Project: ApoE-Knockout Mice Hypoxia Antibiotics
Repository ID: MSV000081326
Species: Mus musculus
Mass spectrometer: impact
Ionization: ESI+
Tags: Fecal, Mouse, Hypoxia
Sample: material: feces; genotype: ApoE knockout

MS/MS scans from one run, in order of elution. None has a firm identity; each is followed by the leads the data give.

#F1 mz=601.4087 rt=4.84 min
107.0854 [33] C8H11+
109.1009 [31] C8H13+
121.1002 [26]
133.1006 [28] C10H13+
135.1167 [100] C10H15+
137.1365 [28]
149.1314 [38]
175.1501 [37]
177.1625 [28]
203.1820 [31]
215.1767 [35]
231.2121 [30] C17H27+
257.2260 [29] C19H29+
407.3686 [50] C30H47+
Interpretation: Best ion formula, uncertain: C36H57O7+. Estimated probability 0.86.

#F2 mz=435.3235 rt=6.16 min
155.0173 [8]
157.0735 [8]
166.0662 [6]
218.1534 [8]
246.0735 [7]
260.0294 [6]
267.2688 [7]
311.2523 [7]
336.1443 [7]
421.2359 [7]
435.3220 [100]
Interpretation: Best ion formula, uncertain: C23H48O5P+. A better scan would help confirm this.

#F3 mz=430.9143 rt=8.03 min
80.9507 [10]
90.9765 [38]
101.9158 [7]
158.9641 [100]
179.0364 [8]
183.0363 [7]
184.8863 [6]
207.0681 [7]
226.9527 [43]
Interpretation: Likely salt cluster ion: C6H6O12Na7+. Estimated probability 0.84.
